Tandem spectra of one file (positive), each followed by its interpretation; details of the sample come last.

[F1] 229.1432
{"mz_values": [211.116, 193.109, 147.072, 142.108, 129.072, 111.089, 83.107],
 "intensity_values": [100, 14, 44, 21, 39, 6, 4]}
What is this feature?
Composition C12H21O4+; not identified further. A better scan would help confirm this. Some main peaks are unassigned, so the spectrum may be mixed. Elutes at 3.0 min.

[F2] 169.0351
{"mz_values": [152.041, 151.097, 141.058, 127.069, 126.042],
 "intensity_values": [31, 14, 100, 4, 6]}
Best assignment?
Best ion formula, uncertain: C5H5N4O3+. A better scan would help confirm this. Some main peaks are unassigned, so the spectrum may be mixed. Elutes at 3.0 min.

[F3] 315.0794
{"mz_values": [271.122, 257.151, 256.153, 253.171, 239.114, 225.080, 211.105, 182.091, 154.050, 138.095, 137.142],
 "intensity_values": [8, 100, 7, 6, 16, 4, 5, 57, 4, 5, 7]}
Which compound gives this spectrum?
Best ion formula, uncertain: C10H16N2NaO8+. A better scan would help confirm this. Some main peaks are unassigned, so the spectrum may be mixed. Elutes at 3.0 min.

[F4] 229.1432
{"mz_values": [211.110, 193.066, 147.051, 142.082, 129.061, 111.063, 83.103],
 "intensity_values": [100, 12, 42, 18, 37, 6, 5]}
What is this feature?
Best ion formula, uncertain: C12H21O4+. A better scan would help confirm this. Some main peaks are unassigned, so the spectrum may be mixed. Elutes at 3.0 min.

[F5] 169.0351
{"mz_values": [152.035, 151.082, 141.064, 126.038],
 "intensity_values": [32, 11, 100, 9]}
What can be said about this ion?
Best ion formula, uncertain: C5H5N4O3+. A better scan would help confirm this. Some main peaks are unassigned, so the spectrum may be mixed. Elutes at 3.0 min.

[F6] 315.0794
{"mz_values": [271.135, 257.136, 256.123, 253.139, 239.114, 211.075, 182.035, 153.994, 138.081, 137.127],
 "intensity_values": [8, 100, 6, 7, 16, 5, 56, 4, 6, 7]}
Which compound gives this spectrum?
Best ion formula, uncertain: C10H16N2NaO8+. A better scan would help confirm this. Some main peaks are unassigned, so the spectrum may be mixed. Elutes at 3.0 min.

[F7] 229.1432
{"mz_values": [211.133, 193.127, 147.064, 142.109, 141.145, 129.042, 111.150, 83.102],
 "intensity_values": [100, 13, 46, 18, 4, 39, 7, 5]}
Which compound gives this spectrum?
Best ion formula, uncertain: C12H21O4+. Elutes at 3.0 min.
Peak formulas, by exact mass: 147.064 = C6H11O4+ (C6H10 lost); 211.133 = C12H19O3+ (H2O lost)

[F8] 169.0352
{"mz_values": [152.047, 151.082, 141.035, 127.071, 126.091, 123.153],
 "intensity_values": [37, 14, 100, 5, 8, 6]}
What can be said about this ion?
Best ion formula, uncertain: C5H5N4O3+. A better scan would help confirm this. Some main peaks are unassigned, so the spectrum may be mixed. Elutes at 3.0 min.

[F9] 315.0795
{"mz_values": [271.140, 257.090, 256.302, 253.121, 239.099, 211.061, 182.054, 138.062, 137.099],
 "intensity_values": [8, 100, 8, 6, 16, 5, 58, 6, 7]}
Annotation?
Best ion formula, uncertain: C10H16N2NaO8+. A better scan would help confirm this. Some main peaks are unassigned, so the spectrum may be mixed. Elutes at 3.0 min.

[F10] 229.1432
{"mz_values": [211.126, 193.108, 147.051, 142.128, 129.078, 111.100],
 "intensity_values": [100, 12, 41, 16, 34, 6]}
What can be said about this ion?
Best ion formula, uncertain: C12H21O4+. A better scan would help confirm this. Some main peaks are unassigned, so the spectrum may be mixed. Elutes at 3.0 min.

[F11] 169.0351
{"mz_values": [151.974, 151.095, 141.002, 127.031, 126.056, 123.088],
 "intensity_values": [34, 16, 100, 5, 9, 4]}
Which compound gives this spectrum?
Best ion formula, uncertain: C5H5N4O3+. A better scan would help confirm this. Some main peaks are unassigned, so the spectrum may be mixed. Elutes at 3.1 min.

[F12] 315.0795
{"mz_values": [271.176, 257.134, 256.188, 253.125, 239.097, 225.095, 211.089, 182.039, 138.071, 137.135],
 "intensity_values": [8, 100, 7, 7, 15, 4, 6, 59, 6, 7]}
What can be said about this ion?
Best ion formula, uncertain: C10H16N2NaO8+. A better scan would help confirm this. Some main peaks are unassigned, so the spectrum may be mixed. Elutes at 3.1 min.

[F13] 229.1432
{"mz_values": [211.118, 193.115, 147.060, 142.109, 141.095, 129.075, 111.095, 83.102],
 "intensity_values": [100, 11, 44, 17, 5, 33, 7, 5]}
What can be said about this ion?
Composition C12H21O4+; not identified further. A better scan would help confirm this. Some main peaks are unassigned, so the spectrum may be mixed. Elutes at 3.1 min.

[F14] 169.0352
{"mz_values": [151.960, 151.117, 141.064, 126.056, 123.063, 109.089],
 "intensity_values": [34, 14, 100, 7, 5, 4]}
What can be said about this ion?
Best ion formula, uncertain: C5H5N4O3+. A better scan would help confirm this. Some main peaks are unassigned, so the spectrum may be mixed. Elutes at 3.1 min.

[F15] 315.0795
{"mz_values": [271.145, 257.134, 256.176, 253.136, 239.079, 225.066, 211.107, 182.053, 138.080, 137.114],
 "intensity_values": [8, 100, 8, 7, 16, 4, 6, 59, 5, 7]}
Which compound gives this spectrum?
Composition C10H16N2NaO8+; not identified further. A better scan would help confirm this. Some main peaks are unassigned, so the spectrum may be mixed. Elutes at 3.1 min.

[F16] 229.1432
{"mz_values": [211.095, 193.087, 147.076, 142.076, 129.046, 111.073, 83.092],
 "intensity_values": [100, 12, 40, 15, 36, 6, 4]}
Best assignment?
Best ion formula, uncertain: C12H21O4+. A better scan would help confirm this. Some main peaks are unassigned, so the spectrum may be mixed. Elutes at 3.1 min.

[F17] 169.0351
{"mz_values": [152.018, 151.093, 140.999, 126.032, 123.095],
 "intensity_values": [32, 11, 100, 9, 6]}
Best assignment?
Composition C5H5N4O3+; not identified further. A better scan would help confirm this. Some main peaks are unassigned, so the spectrum may be mixed. Elutes at 3.1 min.

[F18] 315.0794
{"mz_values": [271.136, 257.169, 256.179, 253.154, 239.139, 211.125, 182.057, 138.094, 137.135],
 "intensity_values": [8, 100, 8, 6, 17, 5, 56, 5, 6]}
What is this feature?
Best ion formula, uncertain: C10H16N2NaO8+. A better scan would help confirm this. Some main peaks are unassigned, so the spectrum may be mixed. Elutes at 3.1 min.

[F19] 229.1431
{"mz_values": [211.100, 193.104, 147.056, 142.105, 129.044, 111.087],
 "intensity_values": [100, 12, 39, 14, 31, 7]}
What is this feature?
Composition C12H21O4+; not identified further. A better scan would help confirm this. Some main peaks are unassigned, so the spectrum may be mixed. Elutes at 3.1 min.

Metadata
Mass spectrometer: LTQ Orbitrap Velos (Thermo Scientific)
Study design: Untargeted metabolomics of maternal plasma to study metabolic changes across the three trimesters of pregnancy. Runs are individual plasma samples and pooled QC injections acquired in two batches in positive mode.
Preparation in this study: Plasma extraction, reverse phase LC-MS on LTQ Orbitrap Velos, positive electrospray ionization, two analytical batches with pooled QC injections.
Run type: pooled QC
Title: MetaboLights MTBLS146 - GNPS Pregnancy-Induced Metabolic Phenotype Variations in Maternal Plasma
Keywords: Homo sapiens
Accession: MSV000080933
